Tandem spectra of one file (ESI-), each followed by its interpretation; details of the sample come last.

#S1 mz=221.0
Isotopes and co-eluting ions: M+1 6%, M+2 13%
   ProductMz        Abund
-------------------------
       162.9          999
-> The ion is C8H5Cl2O3-. What was isolated is the M+2 isotope of that ion. Observed at 39.8 min. Energy setting: 35.

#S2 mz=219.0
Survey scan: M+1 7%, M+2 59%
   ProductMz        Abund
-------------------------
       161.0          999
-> [M-H]- of C8H6Cl2O3; best candidate, uncertain: 2,4-Dichlorophenoxyacetic acid, O=C(O)COc1ccc(Cl)cc1Cl. Observed at 39.8 min. Energy setting: 35.

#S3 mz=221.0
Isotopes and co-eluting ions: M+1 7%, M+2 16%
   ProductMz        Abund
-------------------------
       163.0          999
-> The ion is C8H5Cl2O3-. What was isolated is the M+2 isotope of that ion. Observed at 39.8 min. Energy setting: 35.

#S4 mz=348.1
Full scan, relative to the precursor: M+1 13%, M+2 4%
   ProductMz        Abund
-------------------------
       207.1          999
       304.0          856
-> Best ion formula, uncertain: C16H18N3O4S-. A better scan would help confirm this. Observed at 39.8 min. Energy setting: 35.

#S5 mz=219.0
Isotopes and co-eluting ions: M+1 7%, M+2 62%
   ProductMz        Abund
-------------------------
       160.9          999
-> Best ion formula, uncertain: C8H5Cl2O3-. A better scan would help confirm this. Observed at 39.8 min. Energy setting: 35.

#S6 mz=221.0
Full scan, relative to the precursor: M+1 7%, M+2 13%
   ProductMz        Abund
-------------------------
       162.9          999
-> Best ion formula, uncertain: C8H5Cl2O3-. What was isolated is the M+2 isotope of that ion. Observed at 39.8 min. Energy setting: 35.

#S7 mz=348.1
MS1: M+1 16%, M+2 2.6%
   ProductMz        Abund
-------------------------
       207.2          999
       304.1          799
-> Best ion formula, uncertain: C16H18N3O4S-. A better scan would help confirm this. Observed at 39.9 min. Energy setting: 35.

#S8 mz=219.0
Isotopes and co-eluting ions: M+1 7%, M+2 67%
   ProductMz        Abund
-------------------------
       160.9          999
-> Best ion formula, uncertain: C8H5Cl2O3-. Observed at 39.9 min. Energy setting: 35.

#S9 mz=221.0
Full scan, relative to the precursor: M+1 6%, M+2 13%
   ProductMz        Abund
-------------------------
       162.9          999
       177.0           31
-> Best ion formula, uncertain: C8H5Cl2O3-. What was isolated is the M+2 isotope of that ion. Observed at 39.9 min. Energy setting: 35.

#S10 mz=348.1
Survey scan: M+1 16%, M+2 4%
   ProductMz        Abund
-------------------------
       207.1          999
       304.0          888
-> Tentatively Ampicillin, CC1(C)SC2C(NC(=O)C(N)c3ccccc3)C(=O)N2C1C(=O)O or a related isomer (C16H19N3O4S, [M-H]-). A better scan would help confirm this. Observed at 39.9 min. Energy setting: 35.
Candidates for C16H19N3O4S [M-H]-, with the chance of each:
- Ampicillin, CC1(C)SC2C(NC(=O)C(N)c3ccccc3)C(=O)N2C1C(=O)O 0.56
- CC1(C)SC2CN(NC(=O)Cc3ccccc3)C(=O)N2C1C(=O)O 0.06
- Penicillin T, CC1(C)SC2C(NC(=O)Cc3ccc(N)cc3)C(=O)N2C1C(=O)O 0.06
- cephradine, CC1=C(C(=O)O)N2C(=O)C(NC(=O)C(N)C3=CCC=CC3)C2SC1 0.04
- something else 0.28

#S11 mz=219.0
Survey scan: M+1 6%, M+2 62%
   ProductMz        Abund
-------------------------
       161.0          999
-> Best ion formula, uncertain: C8H5Cl2O3-. Observed at 39.9 min. Energy setting: 35.

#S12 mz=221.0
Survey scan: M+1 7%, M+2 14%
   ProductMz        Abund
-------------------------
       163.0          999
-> Best ion formula, uncertain: C8H5Cl2O3-. What was isolated is the M+2 isotope of that ion. Observed at 39.9 min. Energy setting: 35.

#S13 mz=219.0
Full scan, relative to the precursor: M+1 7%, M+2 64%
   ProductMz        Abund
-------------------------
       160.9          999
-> The ion is C8H5Cl2O3-. A better scan would help confirm this. Observed at 39.9 min. Energy setting: 35.

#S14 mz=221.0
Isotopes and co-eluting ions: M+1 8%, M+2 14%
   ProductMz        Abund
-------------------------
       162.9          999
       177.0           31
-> The ion is C8H5Cl2O3-. What was isolated is the M+2 isotope of that ion. Observed at 39.9 min. Energy setting: 35.

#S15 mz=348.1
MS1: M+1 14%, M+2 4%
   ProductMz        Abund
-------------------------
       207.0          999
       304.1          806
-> Tentatively Ampicillin, CC1(C)SC2C(NC(=O)C(N)c3ccccc3)C(=O)N2C1C(=O)O or a related isomer (C16H19N3O4S, [M-H]-). A better scan would help confirm this. Observed at 40.0 min. Energy setting: 35.
Candidates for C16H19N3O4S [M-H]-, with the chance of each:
- Ampicillin, CC1(C)SC2C(NC(=O)C(N)c3ccccc3)C(=O)N2C1C(=O)O 0.56
- CC1(C)SC2CN(NC(=O)Cc3ccccc3)C(=O)N2C1C(=O)O 0.06
- Penicillin T, CC1(C)SC2C(NC(=O)Cc3ccc(N)cc3)C(=O)N2C1C(=O)O 0.06
- cephradine, CC1=C(C(=O)O)N2C(=O)C(NC(=O)C(N)C3=CCC=CC3)C2SC1 0.04
- something else 0.28

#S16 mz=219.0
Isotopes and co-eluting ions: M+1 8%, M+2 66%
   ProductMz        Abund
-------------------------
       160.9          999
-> Best ion formula, uncertain: C8H5Cl2O3-. A better scan would help confirm this. Observed at 40.0 min. Energy setting: 35.

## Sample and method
Listed for the study as a whole: Jatropha curcas, blank sample
Mass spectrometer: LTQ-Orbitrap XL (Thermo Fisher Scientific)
Sample: dev stage: stage 1 (female flower-buds); tissue: fruit; organism: Jatropha curcas; isolate: KDRI2022_SE15_JC0001
Dataset: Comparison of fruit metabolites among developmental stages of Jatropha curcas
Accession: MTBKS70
